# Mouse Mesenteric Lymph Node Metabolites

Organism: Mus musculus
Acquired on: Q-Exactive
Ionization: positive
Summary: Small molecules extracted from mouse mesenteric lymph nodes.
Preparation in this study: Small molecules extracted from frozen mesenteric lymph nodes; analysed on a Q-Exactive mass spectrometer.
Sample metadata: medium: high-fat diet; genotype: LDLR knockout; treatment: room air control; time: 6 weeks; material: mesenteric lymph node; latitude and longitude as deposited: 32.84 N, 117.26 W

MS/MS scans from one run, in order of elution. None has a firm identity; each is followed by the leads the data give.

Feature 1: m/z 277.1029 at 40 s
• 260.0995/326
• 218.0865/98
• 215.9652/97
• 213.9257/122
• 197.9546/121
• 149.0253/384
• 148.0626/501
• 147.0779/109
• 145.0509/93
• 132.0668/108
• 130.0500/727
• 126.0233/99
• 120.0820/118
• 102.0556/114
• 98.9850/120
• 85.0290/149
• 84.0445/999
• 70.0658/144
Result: [M+H]+ of C10H16N2O7, probably .gamma.-Glutamyl-L-glutamic Acid, NC(CCC(=O)NC(CCC(=O)O)C(=O)O)C(=O)O. Likely class: Carboxylic acids and derivatives. This scan alone may not settle the call. Confidence 0.77.
Fragment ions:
- 70.0658 C4H8N+
- 84.0445 C4H6NO+
- 85.0290 C4H5O2+
- 102.0556 C4H8NO2+ (piece *CCC(N)C(=O)O)
- 130.0500 C5H8NO3+ (piece *C(=O)CCC(N)C(=O)O)
- 148.0626 C8H8N2O+•
- 260.0995 C10H16N2O6+•
Chance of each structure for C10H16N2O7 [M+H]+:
- .gamma.-Glutamyl-L-glutamic Acid, NC(CCC(=O)NC(CCC(=O)O)C(=O)O)C(=O)O 0.77
- Glu-glu, NC(CCC(=O)O)C(=O)NC(CCC(=O)O)C(=O)O 0.05
- not listed 0.18

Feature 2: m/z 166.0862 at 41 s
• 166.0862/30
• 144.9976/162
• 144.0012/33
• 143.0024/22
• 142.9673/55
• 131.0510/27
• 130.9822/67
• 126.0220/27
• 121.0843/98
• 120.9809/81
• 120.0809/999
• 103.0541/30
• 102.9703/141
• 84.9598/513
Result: [M+H]+ of C9H11NO2, probably Phenylalanine, NC(Cc1ccccc1)C(=O)O. Likely class: Carboxylic acids and derivatives. Confidence 0.88.
Fragment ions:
- 120.0809 C8H10N+ phenylalanine immonium
- 166.0862 precursor
Chance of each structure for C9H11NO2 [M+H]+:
- Phenylalanine, NC(Cc1ccccc1)C(=O)O 0.88
- not listed 0.12

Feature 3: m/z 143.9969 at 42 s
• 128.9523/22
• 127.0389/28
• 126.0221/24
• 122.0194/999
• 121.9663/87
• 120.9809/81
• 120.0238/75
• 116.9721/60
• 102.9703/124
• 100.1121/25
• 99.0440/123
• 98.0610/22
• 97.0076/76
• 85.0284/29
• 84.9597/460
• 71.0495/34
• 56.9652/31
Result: Likely inorganic or metal-containing ion. This scan alone may not settle the call. Confidence 0.78.

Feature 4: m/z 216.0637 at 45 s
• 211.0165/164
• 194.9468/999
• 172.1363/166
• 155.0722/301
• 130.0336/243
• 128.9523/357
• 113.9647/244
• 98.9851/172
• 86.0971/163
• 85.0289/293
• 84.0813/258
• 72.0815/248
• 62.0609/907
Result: Ion formula probably C5H15NO6P+. This scan alone may not settle the call.

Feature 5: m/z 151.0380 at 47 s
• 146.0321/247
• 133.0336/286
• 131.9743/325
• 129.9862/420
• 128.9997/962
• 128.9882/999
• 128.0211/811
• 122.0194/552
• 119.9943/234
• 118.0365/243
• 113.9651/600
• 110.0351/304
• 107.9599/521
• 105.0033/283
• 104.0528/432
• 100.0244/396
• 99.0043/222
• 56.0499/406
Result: Unassigned.

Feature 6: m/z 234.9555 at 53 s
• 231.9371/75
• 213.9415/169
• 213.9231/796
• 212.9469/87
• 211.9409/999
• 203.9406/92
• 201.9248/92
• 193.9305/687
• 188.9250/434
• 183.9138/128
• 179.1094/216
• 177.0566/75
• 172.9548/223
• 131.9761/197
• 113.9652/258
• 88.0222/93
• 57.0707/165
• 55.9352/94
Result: Likely inorganic or metal-containing ion. Confidence 0.80.

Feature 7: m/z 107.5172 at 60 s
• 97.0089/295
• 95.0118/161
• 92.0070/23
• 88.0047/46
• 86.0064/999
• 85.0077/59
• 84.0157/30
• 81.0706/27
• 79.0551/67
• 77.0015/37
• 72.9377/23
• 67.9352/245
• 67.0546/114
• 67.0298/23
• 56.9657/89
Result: No confident match or formula.

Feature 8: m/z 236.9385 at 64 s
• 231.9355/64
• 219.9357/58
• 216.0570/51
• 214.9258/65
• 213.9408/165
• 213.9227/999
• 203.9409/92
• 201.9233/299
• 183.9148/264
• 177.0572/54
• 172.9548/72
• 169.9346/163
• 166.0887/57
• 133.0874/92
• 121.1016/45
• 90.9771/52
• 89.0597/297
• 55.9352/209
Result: Likely inorganic or metal-containing ion. Confidence 0.80.

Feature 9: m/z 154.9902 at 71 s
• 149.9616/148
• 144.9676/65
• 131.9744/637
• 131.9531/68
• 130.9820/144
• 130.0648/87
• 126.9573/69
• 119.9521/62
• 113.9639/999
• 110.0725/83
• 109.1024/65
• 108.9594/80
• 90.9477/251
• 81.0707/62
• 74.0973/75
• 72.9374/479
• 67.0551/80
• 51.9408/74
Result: Likely inorganic or metal-containing ion. Confidence 0.80.

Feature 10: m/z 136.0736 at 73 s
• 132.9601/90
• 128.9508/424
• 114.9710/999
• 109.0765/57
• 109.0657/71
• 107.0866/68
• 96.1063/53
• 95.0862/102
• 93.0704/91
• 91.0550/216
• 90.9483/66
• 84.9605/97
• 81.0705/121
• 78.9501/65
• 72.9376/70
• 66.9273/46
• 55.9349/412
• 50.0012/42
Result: Ion formula probably C8H10NO+.

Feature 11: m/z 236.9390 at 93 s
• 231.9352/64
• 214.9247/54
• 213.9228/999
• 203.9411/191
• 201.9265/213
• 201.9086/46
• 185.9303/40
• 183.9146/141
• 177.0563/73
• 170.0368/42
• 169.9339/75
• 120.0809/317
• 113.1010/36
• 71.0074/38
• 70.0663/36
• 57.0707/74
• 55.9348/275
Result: Likely inorganic or metal-containing ion. Confidence 0.80.

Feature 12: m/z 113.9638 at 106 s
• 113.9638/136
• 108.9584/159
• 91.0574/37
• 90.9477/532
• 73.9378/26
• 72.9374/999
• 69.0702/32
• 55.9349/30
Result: Reads as iron adduct ion (FeC2H4NO+). Confidence 0.97.

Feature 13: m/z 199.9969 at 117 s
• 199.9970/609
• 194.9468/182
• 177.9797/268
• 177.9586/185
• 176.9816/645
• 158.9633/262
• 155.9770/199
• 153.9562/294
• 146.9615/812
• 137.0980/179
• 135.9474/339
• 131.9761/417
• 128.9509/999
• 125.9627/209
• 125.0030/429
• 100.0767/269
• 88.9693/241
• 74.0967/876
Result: Likely inorganic or metal-containing ion. Confidence 0.80.

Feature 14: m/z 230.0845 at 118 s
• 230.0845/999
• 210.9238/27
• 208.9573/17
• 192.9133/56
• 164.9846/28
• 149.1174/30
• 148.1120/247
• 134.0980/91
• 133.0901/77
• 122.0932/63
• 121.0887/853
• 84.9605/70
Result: Ion formula probably C10H16NO3S+. The call may need more than this one scan. Confidence 0.83.
Fragment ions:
- 121.0887 C8H11N+•
- 148.1120 C10H14N+
- 230.0845 precursor
Chance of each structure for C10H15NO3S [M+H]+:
- Cc1cccc(C)c1NCCS(=O)(=O)O (in silico) 0.07
- Cc1ccc(N(C)CCS(=O)(=O)O)cc1 (in silico) 0.04
- not listed 0.89

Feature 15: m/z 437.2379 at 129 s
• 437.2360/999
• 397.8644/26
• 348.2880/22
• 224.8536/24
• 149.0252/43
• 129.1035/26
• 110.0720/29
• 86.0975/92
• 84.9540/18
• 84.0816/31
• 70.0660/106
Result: Small ions: 84.0816 C5H10N+, 70.0660 C4H8N+. Commonly read as 84.0816 (lysine or pipecolate immonium), 70.0660 (proline immonium), though other structures fit.

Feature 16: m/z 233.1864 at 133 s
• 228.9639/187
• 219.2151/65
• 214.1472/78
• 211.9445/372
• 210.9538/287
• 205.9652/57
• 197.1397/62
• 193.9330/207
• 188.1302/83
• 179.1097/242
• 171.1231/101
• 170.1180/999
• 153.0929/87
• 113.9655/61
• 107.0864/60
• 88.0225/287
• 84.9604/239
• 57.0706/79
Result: Ion formula probably C11H25N2O3+. The call may need more than this one scan. Some main peaks are unassigned, so the spectrum may be mixed.

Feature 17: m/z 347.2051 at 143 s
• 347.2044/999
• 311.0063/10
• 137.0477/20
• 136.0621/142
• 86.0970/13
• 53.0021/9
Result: Ion formula probably C15H32NaO7+. This ion alone may not settle the call.

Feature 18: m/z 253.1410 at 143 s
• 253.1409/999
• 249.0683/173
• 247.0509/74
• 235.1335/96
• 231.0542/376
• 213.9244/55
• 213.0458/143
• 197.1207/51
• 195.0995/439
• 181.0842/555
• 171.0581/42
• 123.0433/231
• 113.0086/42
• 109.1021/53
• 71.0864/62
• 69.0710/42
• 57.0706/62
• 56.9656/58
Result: Ion formula probably C12H22NaO4+. Confidence 0.76.
Fragment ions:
- 57.0706 C4H9+
- 71.0864 C5H11+
- 109.1021 C8H13+
- 123.0433 C7H7O2+
- 181.0842 C8H14NaO3+
- 195.0995 C9H16NaO3+
- 253.1409 precursor
Chance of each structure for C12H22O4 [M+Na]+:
- 10-ethoxy-10-oxodecanoic acid, CCOC(=O)CCCCCCCCC(=O)O 0.11
- not listed 0.89

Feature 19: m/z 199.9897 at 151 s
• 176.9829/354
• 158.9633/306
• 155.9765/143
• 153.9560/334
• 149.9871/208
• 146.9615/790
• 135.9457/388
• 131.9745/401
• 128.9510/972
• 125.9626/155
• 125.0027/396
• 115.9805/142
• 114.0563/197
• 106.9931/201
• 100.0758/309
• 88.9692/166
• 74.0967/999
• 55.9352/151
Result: Likely inorganic or metal-containing ion. Confidence 0.80.

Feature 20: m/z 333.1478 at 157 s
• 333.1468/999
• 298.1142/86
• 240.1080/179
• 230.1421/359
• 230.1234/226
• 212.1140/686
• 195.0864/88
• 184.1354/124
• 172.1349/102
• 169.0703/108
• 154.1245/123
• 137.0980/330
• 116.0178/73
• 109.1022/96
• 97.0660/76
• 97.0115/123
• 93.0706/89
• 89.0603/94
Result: Small ions: 109.1022 C8H13+, 93.0706 C7H9+, 89.0603 C4H9O2+.

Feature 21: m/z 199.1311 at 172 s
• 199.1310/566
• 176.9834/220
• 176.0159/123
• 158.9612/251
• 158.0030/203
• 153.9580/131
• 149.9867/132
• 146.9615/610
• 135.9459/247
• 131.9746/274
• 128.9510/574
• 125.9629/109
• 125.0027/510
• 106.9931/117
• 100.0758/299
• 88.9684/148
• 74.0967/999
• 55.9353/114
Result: Ion formula probably C9H20NaO3+. This ion alone may not settle the call. Some main peaks are unassigned, so the spectrum may be mixed.

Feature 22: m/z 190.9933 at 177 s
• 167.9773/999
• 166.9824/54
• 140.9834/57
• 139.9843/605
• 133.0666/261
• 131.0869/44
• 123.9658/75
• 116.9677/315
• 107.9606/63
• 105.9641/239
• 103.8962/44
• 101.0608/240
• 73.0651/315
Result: Likely inorganic or metal-containing ion. Confidence 0.80.

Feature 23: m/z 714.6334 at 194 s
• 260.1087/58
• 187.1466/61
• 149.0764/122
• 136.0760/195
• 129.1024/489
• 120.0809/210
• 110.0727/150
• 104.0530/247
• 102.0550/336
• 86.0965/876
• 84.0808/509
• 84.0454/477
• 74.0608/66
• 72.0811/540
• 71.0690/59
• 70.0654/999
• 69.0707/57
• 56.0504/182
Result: Small ions: 136.0760 C8H10NO+, 120.0809 C8H10N+, 102.0550 C4H8NO2+, 86.0965 C5H12N+, 84.0808 C5H10N+, 84.0454 C4H6NO+, 74.0608 C3H8NO+, 72.0811 C4H10N+, 70.0654 C4H8N+, 69.0707 C5H9+, 56.0504 C3H6N+. Commonly read as 136.0760 (tyrosine immonium), 120.0809 (phenylalanine immonium), 86.0965 (leucine or isoleucine immonium), though other structures fit.

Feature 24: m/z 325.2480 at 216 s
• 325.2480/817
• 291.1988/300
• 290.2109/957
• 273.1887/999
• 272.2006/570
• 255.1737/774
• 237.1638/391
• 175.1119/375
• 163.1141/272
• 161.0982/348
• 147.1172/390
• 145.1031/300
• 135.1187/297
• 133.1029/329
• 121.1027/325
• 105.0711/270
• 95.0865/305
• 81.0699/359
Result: Neutral losses: H2O + NH3 to 290.2109. Small ions: 147.1172 C11H15+, 95.0865 C7H11+, 81.0699 C6H9+.

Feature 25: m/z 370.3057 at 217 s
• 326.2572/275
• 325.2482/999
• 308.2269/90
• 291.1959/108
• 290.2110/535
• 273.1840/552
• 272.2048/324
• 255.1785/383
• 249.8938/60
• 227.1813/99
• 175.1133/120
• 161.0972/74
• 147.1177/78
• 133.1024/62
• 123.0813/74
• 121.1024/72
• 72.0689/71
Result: Neutral losses: C2H7N to 325.2482. Small ions: 147.1177 C11H15+, 123.0813 C8H11O+.
